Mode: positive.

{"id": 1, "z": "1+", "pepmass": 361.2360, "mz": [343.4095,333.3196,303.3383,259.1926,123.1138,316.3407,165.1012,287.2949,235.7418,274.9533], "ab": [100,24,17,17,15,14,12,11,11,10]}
Best ion formula, uncertain: C20H34NaO4+. Another ion of the same compound would help confirm this. Much of the strong signal is not assigned to this ion. RT = 880 s

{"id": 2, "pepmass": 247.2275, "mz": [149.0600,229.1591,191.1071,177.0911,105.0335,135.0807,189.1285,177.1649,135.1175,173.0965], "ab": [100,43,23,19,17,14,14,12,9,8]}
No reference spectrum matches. No formula scored well. RT = 915 s

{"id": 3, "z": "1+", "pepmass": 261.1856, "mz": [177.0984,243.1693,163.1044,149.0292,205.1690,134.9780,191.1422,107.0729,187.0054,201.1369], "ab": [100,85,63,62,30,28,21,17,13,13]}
Composition C17H25O2+; not identified further. A better scan would help confirm this. Much of the strong signal is not assigned to this ion. RT = 959 s

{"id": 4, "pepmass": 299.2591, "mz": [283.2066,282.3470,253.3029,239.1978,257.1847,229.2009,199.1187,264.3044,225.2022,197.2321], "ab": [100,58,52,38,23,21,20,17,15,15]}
Composition C18H35O3+; not identified further. A better scan would help confirm this. Much of the strong signal is not assigned to this ion. RT = 970 s

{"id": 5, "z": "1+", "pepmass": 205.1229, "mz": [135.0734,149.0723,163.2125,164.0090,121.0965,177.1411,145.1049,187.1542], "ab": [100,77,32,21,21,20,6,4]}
Best ion formula, uncertain: C13H17O2+. A better scan would help confirm this. Much of the strong signal is not assigned to this ion. RT = 974 s

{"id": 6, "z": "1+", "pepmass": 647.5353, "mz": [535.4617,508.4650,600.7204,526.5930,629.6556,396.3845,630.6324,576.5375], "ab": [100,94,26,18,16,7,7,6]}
Reads as inorganic or metal-containing ion. A better scan would help confirm this. (p = 0.78). RT = 990 s

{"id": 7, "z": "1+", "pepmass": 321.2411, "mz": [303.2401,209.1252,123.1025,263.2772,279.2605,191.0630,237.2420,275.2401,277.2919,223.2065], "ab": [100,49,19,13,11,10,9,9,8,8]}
Best ion formula, uncertain: C18H34NaO3+. Another ion of the same compound would help confirm this. Much of the strong signal is not assigned to this ion. RT = 991 s

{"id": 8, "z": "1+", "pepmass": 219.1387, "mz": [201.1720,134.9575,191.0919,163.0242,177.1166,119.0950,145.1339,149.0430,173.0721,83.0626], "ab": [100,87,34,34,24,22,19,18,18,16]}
Composition C14H19O2+; not identified further. A better scan would help confirm this. Much of the strong signal is not assigned to this ion. RT = 1001 s

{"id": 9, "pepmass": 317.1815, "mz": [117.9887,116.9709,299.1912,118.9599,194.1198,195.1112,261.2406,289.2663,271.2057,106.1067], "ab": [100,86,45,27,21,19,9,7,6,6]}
Best ion formula, uncertain: C13H25N4O5+. The call may need more than this one scan. Much of the strong signal is not assigned to this ion. RT = 1011 s

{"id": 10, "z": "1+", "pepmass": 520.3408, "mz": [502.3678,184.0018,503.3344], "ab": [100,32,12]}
Composition C26H51NO7P+; not identified further. A better scan would help confirm this. Much of the strong signal is not assigned to this ion. RT = 1023 s

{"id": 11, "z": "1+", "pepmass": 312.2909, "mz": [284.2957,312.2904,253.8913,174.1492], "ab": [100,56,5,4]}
C19H38NO2+; most likely C19H37NO2 as [M+H]+. No structure assigned. (p = 0.71). RT = 1033 s.
Candidates for C19H37NO2 [M+H]+, with the chance of each: N-formyloctadecanamide, CCCCCCCCCCCCCCCCCC(=O)NC=O, p=16%; none of these, p=84%
Fragment ions: 174.1492: C9H20NO2+ (C10H18 lost); 284.2957: C18H38NO+ (CO lost); 312.2904: C19H38NO2+ (precursor)

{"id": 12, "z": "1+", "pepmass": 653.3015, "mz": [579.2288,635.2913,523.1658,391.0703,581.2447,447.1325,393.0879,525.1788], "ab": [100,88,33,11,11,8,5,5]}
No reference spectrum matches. Ranked ion formulas (unconfirmed): C34H45N4O7S+ 0.14. Neutral losses: H2O to 635.2913. RT = 1037 s

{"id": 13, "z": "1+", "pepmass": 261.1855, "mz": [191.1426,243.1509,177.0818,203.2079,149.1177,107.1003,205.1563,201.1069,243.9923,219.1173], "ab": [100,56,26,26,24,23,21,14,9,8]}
Best ion formula, uncertain: C17H25O2+. Much of the strong signal is not assigned to this ion. RT = 1047 s

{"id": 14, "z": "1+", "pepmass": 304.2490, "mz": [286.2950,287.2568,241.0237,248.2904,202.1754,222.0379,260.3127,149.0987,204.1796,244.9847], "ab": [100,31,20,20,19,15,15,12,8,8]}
Best ion formula, uncertain: C16H34NO4+. A better scan would help confirm this. Much of the strong signal is not assigned to this ion. RT = 1061 s

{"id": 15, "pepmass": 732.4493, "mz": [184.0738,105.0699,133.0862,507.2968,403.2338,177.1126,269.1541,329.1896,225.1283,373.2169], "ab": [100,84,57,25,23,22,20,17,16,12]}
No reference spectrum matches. Ranked ion formulas (unconfirmed): C44H62NO8+ 0.32. Fragments with one fitting formula: 133.0862 C6H13O3+, 105.0699 C8H9+. RT = 1061 s

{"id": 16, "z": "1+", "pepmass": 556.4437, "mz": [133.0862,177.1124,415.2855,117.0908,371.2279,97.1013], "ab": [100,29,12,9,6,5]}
Tentatively Octaethylene glycol monododecyl ether, CCCCCCCCCCCCOCCOCCOCCOCCOCCOCCOCCOCCO or a related isomer (C28H58O9, [M+NH4]+). (p = 0.58). RT = 1075 s.
Candidates for C28H58O9 [M+NH4]+, with the chance of each: Octaethylene glycol monododecyl ether, CCCCCCCCCCCCOCCOCCOCCOCCOCCOCCOCCOCCO, p=58%; none of these, p=42%
Fragment ions: 97.1013: C7H13+; 117.0908: C6H13O2+; 133.0862: C6H13O3+; 177.1124: C8H17O4+; 371.2279: C16H35O9+ (C12H27N lost)

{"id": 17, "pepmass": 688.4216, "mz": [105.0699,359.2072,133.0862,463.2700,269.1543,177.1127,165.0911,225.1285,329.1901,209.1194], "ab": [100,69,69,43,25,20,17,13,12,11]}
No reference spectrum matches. Ranked ion formulas (unconfirmed): C42H58NO7+ 0.25. Fragments with one fitting formula: 133.0862 C6H13O3+, 105.0699 C8H9+. RT = 1087 s

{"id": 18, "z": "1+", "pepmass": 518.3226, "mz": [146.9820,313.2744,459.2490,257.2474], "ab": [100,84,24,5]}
C24H50NNaO7P+; most likely C24H50NO7P as [M+Na]+. No structure assigned. (p = 0.98). RT = 1098 s.
Fragment ions: 146.9820: C2H5NaO4P+; 257.2474: C16H33O2+; 313.2744: C19H37O3+; 459.2490: C21H41NaO7P+ (C3H9N lost)

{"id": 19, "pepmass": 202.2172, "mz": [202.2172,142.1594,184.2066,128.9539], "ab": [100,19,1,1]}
C12H28NO+; most likely C12H27NO as [M+H]+. No structure assigned. (p = 0.87). RT = 1127 s.
Fragment ions: 142.1594: C9H20N+ (C3H8O lost); 184.2066: C12H26N+ (H2O lost); 202.2172: C12H28NO+ (precursor)

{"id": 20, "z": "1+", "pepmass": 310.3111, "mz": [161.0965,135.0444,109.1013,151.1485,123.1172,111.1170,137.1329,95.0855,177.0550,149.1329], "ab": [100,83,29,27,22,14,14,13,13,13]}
Best ion formula, uncertain: C20H40NO+. RT = 1160 s

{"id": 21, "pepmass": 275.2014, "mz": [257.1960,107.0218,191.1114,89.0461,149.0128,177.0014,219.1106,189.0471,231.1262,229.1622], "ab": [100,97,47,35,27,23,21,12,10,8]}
Composition C18H27O2+; not identified further. A better scan would help confirm this. Much of the strong signal is not assigned to this ion. RT = 1169 s

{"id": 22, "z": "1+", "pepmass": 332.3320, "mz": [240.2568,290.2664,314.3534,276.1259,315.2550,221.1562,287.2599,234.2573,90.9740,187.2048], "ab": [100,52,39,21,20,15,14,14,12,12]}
Best ion formula, uncertain: C23H42N+. A better scan would help confirm this. Much of the strong signal is not assigned to this ion. RT = 1214 s

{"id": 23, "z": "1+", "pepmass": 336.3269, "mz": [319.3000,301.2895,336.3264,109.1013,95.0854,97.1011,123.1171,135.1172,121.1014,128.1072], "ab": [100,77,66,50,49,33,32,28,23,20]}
Tentatively the lipid FA 22:2 amide (C22H41NO, [M+H]+). (p = 0.80). RT = 1216 s.
Fragment ions: 95.0854: C7H11+; 97.1011: C7H13+; 109.1013: C8H13+; 121.1014: C9H13+; 123.1171: C9H15+; 128.1072: C7H14NO+; 135.1172: C10H15+; 301.2895: C22H37+ (H2O + NH3 lost); 319.3000: C22H39O+ (NH3 lost); 336.3264: C22H42NO+ (precursor)

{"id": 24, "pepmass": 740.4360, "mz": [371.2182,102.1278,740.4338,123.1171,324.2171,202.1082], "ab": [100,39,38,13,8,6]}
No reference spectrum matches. No formula scored well. Fragments with one fitting formula: 123.1171 C9H15+, 102.1278 C6H16N+. RT = 1221 s

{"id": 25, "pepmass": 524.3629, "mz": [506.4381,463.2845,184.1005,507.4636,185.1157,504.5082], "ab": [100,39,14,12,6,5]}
Best ion formula, uncertain: C26H53NO7P+. The selected precursor is its M+2 isotope peak. RT = 1223 s

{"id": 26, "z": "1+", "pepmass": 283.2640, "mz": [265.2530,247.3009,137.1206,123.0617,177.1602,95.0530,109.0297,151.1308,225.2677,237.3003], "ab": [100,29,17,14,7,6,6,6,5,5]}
Tentatively the lipid FA 18:1 (C18H34O2, [M+H]+). (p = 0.56). RT = 1226 s.
Fragment ions: 265.2530: C18H33O+ (H2O lost)

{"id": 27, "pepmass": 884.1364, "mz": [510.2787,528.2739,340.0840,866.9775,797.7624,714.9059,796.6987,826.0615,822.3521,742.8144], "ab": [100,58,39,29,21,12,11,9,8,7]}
Best ion formula, uncertain: C25H41N7O20P3S+. A better scan would help confirm this. (p = 0.72). RT = 1268 s.
Fragment ions: 528.2739: C24H41N4O7P+•

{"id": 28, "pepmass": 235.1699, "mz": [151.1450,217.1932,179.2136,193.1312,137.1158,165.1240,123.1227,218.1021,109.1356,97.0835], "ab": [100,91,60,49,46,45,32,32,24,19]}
Best ion formula, uncertain: C15H23O2+. A better scan would help confirm this. Much of the strong signal is not assigned to this ion. RT = 1270 s

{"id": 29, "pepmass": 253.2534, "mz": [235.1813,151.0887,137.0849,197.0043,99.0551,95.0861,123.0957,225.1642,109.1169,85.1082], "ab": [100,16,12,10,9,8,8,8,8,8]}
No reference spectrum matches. No formula scored well. Fragments with one fitting formula: 95.0861 C7H11+. RT = 1280 s

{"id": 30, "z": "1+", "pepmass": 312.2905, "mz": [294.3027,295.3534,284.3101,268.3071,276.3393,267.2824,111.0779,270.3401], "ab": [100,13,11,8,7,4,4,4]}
Best ion formula, uncertain: C19H38NO2+. Much of the strong signal is not assigned to this ion. RT = 1284 s

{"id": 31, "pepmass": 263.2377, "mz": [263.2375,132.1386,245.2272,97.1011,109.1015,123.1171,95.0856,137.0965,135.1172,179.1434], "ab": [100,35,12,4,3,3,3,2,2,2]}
Composition C18H31O+; not identified further. RT = 1289 s

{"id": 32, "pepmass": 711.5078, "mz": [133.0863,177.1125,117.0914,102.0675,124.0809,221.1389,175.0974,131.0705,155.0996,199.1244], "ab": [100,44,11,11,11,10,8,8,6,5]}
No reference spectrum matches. No formula scored well. Fragments with one fitting formula: 133.0863 C6H13O3+, 131.0705 C6H11O3+, 117.0914 C6H13O2+. RT = 1337 s

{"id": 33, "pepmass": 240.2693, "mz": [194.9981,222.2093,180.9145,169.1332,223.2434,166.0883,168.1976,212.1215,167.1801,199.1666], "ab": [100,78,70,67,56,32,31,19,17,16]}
Best ion formula, uncertain: C16H34N+. Much of the strong signal is not assigned to this ion. RT = 1345 s

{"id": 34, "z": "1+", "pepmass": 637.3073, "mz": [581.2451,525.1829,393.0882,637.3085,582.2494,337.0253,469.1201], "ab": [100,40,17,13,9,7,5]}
Best ion formula, uncertain: C33H51O8P2+. (p = 0.58). RT = 1347 s.
Candidates for C33H50O8P2 [M+H]+, with the chance of each: CC(C)(C)c1ccc(OP2(=O)OCC3(CO2)COP(=O)(Oc2ccc(C(C)(C)C)cc2C(C)(C)C)OC3)c(C(C)(C)C)c1, p=41%; none of these, p=59%
Fragment ions: 393.0882: C15H23O8P2+; 469.1201: C21H27O8P2+ (C12H24 lost); 525.1829: C25H35O8P2+ (C8H16 lost); 581.2451: C29H43O8P2+ (C4H8 lost); 637.3085: C33H51O8P2+ (precursor)

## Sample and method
Sample origin: Homo sapiens
MS platform: LTQ Orbitrap Velos
Time: 48 h
Material: primary lung fibroblasts
Treatment: icMERS-CoV infection
Method: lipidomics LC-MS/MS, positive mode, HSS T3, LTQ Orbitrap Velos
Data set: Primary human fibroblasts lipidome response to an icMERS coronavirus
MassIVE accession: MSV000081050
